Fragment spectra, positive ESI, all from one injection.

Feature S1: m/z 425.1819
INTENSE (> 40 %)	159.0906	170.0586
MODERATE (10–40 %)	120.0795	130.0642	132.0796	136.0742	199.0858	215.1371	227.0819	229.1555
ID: [M+H]+ of C22H24N4O5; a weak lead is NC(Cc1c[nH]c2ccccc12)C(=O)NCC(=O)NC(Cc1ccc(O)cc1)C(=O)O or something close to it. Estimated probability 0.50. Elutes at 3.0 min.
Structure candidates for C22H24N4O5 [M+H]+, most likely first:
- 40% NC(Cc1c[nH]c2ccccc12)C(=O)NCC(=O)NC(Cc1ccc(O)cc1)C(=O)O
- 20% NC(Cc1c[nH]c2ccccc12)C(=O)NC(Cc1ccc(O)cc1)C(=O)NCC(=O)O
- 6% NC(Cc1ccc(O)cc1)C(=O)NC(Cc1c[nH]c2ccccc12)C(=O)NCC(=O)O
- 5% NCC(=O)NC(Cc1c[nH]c2ccccc12)C(=O)NC(Cc1ccc(O)cc1)C(=O)O
- 29% something else
Peaks:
- m/z 130.0642 C9H8N+
- m/z 132.0796 C9H10N+
- m/z 136.0742 C8H10NO+
- m/z 159.0906 C10H11N2+
- m/z 170.0586 C11H8NO+
- m/z 199.0858 C12H11N2O+
- m/z 215.1371 C10H19N2O3+
- m/z 229.1555 C14H19N3+•

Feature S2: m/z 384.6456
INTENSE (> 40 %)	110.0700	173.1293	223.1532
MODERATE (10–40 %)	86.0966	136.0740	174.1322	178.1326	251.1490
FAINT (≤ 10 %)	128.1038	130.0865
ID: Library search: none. Formula: undetermined. By mass alone: 130.0865 C6H12NO2+, 110.0700 C5H8N3+, 86.0966 C5H12N+. Commonly read as 110.0700 (histidine immonium), 86.0966 (leucine or isoleucine immonium), though other structures fit. Elutes at 2.4 min.

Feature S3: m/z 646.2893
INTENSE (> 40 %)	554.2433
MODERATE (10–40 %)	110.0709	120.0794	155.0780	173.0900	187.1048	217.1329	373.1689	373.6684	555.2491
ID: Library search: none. Formula: undetermined. Elutes at 4.0 min.

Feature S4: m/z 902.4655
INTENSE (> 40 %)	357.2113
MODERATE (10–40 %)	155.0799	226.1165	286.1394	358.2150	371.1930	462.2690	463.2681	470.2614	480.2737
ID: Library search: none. Formula: undetermined. Elutes at 3.9 min.

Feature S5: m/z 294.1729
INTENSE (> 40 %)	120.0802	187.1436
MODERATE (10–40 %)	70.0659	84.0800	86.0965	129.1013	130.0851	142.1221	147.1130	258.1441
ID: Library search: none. Formula: undetermined. By mass alone: 86.0965 C5H12N+, 84.0800 C5H10N+. Commonly read as 86.0965 (leucine or isoleucine immonium), 84.0800 (lysine or pipecolate immonium), though other structures fit. Elutes at 0.6 min.

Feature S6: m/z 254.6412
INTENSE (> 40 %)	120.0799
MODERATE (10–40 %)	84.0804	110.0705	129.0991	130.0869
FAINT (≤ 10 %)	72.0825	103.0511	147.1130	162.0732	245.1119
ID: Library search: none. Formula: undetermined. Elutes at 0.7 min.

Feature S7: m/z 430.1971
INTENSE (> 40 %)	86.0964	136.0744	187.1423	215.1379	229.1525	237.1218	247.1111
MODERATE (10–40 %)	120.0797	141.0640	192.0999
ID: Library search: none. Formula: undetermined. By mass alone: 86.0964 C5H12N+. Commonly read as 86.0964 (leucine or isoleucine immonium), though other structures fit. Elutes at 3.0 min.

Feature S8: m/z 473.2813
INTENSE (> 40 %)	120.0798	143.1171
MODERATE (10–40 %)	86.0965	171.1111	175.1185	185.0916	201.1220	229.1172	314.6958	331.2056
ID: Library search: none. Formula: undetermined. By mass alone: 86.0965 C5H12N+. Commonly read as 86.0965 (leucine or isoleucine immonium), though other structures fit. Elutes at 3.5 min.

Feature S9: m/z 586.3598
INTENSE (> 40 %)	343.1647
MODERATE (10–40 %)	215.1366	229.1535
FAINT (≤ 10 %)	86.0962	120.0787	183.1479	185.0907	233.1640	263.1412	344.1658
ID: C31H48N5O6+; most likely C31H47N5O6 as [M+H]+. No structure assigned. This scan alone may not settle the call. Estimated probability 0.91. Elutes at 4.2 min.
Peaks:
- m/z 86.0962 C5H12N+
- m/z 183.1479 C10H19N2O+
- m/z 185.0907 C8H13N2O3+
- m/z 229.1535 C11H21N2O3+
- m/z 233.1640 C14H21N2O+
- m/z 263.1412 C19H19O+
- m/z 343.1647 C19H23N2O4+

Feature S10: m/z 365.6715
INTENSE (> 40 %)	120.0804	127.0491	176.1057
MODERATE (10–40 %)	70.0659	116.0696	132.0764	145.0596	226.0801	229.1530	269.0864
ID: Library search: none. Formula: undetermined. By mass alone: 145.0596 C5H9N2O3+, 127.0491 C5H7N2O2+, 116.0696 C5H10NO2+. Elutes at 2.4 min.

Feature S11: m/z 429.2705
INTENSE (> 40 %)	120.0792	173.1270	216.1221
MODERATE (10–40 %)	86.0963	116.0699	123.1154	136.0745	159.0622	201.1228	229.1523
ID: C20H37N4O6+; most likely C20H36N4O6 as [M+H]+. No structure assigned. Estimated probability 0.81. Elutes at 3.4 min.
Peaks:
- m/z 86.0963 C5H12N+
- m/z 116.0699 C5H10NO2+
- m/z 123.1154 C9H15+
- m/z 136.0745 C8H10NO+
- m/z 173.1270 C8H17N2O2+
- m/z 201.1228 C9H17N2O3+
- m/z 216.1221 C10H18NO4+
- m/z 229.1523 C11H21N2O3+

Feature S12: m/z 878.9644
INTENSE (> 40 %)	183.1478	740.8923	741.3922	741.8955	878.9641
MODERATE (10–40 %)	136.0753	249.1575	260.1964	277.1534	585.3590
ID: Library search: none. Formula: undetermined. By mass alone: 136.0753 C8H10NO+. Commonly read as 136.0753 (tyrosine immonium), though other structures fit. Elutes at 3.5 min.

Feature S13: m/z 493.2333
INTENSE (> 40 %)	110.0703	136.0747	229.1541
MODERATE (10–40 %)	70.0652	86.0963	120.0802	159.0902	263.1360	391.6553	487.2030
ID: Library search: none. Formula: undetermined. By mass alone: 159.0902 C10H11N2+, 110.0703 C5H8N3+, 86.0963 C5H12N+, 70.0652 C4H8N+. Commonly read as 159.0902 (tryptophan immonium), 110.0703 (histidine immonium), 86.0963 (leucine or isoleucine immonium), though other structures fit. Elutes at 3.5 min.

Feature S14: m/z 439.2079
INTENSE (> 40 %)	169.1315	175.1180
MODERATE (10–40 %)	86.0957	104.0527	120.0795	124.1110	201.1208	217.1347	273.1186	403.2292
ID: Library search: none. Formula: undetermined. Precursor loses HCl to 403.2292. By mass alone: 124.1110 C8H14N+, 86.0957 C5H12N+. Commonly read as 86.0957 (leucine or isoleucine immonium), though other structures fit. Elutes at 2.8 min.

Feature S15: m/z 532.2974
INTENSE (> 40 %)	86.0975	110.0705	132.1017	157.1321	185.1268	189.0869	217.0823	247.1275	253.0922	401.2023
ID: C23H42N5O9+; most likely C23H41N5O9 as [M+H]+. No structure assigned. This scan alone may not settle the call. Estimated probability 0.90. Elutes at 3.0 min.
Peaks:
- m/z 110.0705 C5H8N3+
- m/z 132.1017 C6H14NO2+
- m/z 157.1321 C8H17N2O+
- m/z 185.1268 C9H17N2O2+
- m/z 189.0869 C7H13N2O4+
- m/z 217.0823 C11H11N3O2+•
- m/z 247.1275 C10H19N2O5+
- m/z 253.0922 C10H13N4O4+

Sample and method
Sample origin: Mus musculus
Mass spectrometer: impact
Study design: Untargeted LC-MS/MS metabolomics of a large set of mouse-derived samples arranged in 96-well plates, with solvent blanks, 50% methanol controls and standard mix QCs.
Method: C18 RP-UHPLC, Bruker Maxis Impact, positive mode LC-MS/MS
Keywords: GNPS, Metabolomics, mus musculus
